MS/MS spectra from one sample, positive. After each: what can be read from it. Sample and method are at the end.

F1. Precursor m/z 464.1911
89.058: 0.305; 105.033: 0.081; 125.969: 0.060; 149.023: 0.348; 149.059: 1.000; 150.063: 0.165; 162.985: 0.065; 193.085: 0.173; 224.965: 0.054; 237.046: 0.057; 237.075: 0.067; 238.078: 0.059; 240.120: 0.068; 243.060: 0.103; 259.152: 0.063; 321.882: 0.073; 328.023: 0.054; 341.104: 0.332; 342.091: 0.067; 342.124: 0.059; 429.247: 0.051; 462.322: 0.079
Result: Ion C23H30NO9+, likely [M+NH4]+ of C23H26O9; structure open. A better scan would help confirm this. Retention time: 267 s.
Peak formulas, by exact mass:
- 89.058 C4H9O2+
- 105.033 C7H5O+
- 149.023 C8H5O3+
- 149.059 C9H9O2+
- 193.085 C11H13O3+
- 237.075 C12H13O5+
- 240.120 C12H18NO4+
- 259.152 C13H23O5+

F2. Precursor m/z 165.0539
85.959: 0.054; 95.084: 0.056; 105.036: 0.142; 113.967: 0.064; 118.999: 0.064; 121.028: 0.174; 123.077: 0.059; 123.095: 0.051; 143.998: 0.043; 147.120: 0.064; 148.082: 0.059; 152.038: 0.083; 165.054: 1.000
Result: Ion formula C9H9O3+; adduct and structure open. A better scan would help confirm this. Retention time: 269 s.

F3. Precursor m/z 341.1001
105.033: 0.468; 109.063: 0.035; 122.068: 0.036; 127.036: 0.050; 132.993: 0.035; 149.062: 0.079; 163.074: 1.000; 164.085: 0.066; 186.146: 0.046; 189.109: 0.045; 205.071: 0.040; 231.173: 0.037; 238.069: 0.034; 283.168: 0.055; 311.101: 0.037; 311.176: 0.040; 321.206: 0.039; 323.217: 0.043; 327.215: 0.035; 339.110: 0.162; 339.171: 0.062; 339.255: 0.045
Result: Ion formula probably C19H17O6+. A better scan would help confirm this. Retention time: 263 s.
Peak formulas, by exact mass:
- 105.033 C7H5O+
- 163.074 C10H11O2+

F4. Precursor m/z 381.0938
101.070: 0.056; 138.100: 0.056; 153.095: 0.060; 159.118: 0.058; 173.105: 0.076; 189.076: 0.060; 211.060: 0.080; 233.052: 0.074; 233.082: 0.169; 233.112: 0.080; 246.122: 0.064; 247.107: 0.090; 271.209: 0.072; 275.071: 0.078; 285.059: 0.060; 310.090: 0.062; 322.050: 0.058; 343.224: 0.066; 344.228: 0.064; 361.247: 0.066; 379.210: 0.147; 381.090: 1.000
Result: Ion formula probably C19H18NaO7+. A better scan would help confirm this. Retention time: 262 s.

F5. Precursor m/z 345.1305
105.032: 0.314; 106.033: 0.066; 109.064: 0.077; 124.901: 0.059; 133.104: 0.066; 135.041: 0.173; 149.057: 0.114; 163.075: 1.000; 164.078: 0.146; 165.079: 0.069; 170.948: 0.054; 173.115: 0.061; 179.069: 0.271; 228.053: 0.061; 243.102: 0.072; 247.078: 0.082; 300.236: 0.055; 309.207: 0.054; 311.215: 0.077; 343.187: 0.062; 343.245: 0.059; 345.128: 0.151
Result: Ion formula probably C17H22NaO6+. Retention time: 260 s.
Peak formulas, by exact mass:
- 105.032 C7H5O+
- 109.064 C7H9O+
- 135.041 C6H8NaO2+
- 149.057 C7H10NaO2+
- 163.075 C10H11O2+
- 179.069 C10H11O3+
- 243.102 C15H15O3+
- 345.128 C17H22NaO6+ (precursor)

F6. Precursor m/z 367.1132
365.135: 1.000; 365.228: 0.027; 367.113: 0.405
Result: Ion formula probably C19H20NaO6+. A better scan would help confirm this. Some main peaks are unassigned, so the spectrum may be mixed. Retention time: 260 s.

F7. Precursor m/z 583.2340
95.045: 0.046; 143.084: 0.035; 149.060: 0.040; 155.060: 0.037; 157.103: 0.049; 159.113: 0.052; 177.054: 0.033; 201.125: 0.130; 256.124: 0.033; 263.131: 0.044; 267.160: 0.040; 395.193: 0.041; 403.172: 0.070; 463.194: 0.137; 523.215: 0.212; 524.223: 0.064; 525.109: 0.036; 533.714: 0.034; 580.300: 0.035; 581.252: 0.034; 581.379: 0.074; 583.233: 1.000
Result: Ion formula C26H40NaO13+; adduct and structure open. A better scan would help confirm this. Retention time: 261 s.

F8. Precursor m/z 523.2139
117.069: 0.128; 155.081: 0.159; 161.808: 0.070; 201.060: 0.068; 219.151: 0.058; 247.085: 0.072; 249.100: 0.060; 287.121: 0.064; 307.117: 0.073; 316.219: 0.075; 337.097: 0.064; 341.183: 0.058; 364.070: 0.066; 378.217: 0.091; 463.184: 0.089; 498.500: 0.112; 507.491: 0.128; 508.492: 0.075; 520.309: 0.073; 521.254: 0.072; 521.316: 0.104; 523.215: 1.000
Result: Ion formula probably C24H36NaO11+. A better scan would help confirm this. Retention time: 261 s.

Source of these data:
Sample origin: Homo sapiens
MS platform: maXis
Study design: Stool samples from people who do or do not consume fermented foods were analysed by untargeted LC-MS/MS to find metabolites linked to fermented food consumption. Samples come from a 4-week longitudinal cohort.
Material: feces
Data set: Danone fermentation study
Accession: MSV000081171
